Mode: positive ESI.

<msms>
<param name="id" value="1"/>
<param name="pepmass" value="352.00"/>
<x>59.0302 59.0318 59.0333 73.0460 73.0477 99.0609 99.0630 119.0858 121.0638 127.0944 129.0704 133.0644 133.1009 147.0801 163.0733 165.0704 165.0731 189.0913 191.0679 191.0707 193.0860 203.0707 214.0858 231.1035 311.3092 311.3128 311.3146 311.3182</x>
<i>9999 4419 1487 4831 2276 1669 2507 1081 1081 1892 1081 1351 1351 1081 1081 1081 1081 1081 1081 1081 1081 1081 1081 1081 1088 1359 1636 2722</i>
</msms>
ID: Low-mass fragments fit 147.0801 C10H11O+, 133.0644 C9H9O+, 129.0704 C10H9+, 119.0858 C9H11+. No confident formula. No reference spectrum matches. Observed at 272 s.

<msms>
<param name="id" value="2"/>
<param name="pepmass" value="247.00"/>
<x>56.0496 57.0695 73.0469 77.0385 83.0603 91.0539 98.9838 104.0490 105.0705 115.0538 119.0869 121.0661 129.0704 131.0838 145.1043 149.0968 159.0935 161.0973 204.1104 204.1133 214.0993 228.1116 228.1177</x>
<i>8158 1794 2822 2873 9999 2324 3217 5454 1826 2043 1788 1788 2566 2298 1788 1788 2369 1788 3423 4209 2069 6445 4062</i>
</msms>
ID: Low-mass fragments fit 91.0539 C7H7+, 77.0385 C6H5+. Often a marker: 91.0539 (benzyl or tropylium); isomers are possible. No confident formula. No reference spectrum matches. Observed at 346 s.

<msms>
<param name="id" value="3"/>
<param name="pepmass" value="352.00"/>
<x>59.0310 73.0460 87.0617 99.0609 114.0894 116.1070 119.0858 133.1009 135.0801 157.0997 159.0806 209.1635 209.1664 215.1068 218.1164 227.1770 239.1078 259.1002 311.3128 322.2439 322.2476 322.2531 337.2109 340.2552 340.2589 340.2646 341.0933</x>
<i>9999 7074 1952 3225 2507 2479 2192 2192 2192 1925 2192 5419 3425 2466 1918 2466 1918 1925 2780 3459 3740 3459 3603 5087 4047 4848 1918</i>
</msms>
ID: Low-mass fragments fit 135.0801 C9H11O+, 119.0858 C9H11+, 116.1070 C6H14NO+. No confident formula. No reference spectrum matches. Observed at 379 s.

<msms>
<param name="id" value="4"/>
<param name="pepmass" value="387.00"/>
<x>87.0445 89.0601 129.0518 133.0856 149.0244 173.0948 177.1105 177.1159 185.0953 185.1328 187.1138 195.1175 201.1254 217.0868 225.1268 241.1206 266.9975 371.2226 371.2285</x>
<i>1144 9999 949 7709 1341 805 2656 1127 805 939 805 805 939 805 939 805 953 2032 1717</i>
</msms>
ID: Low-mass fragments fit 89.0601 C4H9O2+, 87.0445 C4H7O2+. Often a marker: 89.0601 (polyethylene glycol unit); isomers are possible. No confident formula. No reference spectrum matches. Observed at 402 s.

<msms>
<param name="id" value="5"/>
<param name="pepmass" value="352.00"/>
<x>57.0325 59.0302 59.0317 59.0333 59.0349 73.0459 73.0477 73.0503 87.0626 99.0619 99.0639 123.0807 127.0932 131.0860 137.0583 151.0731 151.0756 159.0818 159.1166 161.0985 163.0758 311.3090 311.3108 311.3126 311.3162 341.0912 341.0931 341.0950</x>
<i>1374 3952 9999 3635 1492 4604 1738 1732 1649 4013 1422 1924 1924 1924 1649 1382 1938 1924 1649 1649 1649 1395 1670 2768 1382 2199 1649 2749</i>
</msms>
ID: Low-mass fragments fit 151.0756 C9H11O2+, 131.0860 C10H11+, 123.0807 C8H11O+. No confident formula. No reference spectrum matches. Observed at 346 s.

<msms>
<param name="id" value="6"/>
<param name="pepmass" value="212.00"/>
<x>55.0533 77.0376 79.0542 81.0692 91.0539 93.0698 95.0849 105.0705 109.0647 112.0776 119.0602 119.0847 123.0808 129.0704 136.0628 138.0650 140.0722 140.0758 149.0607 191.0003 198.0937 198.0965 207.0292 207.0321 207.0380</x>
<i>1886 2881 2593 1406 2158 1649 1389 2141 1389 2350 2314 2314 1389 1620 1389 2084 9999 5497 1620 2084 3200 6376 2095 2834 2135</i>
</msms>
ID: No confident formula. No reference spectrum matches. Observed at 334 s.

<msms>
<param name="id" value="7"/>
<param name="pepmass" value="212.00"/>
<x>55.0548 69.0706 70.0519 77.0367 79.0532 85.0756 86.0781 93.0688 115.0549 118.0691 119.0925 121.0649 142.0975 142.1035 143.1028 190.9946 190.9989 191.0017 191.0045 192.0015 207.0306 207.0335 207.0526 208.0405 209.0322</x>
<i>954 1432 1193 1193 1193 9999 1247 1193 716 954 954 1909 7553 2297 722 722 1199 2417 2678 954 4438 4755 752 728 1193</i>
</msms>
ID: No confident formula. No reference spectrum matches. Observed at 218 s.

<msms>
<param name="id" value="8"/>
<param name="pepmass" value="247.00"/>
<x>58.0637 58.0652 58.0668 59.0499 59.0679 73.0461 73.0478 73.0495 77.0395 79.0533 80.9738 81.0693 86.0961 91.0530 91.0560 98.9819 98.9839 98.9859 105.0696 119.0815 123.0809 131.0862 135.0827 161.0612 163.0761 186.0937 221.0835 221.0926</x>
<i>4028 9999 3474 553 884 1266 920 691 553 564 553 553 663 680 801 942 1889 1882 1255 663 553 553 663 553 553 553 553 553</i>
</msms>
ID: No confident formula. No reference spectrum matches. Observed at 284 s.

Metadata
Source given for the study: Water
Method: in-house method, reversed-phase LC-HRMS
Material: river water passive sampler extract
MassIVE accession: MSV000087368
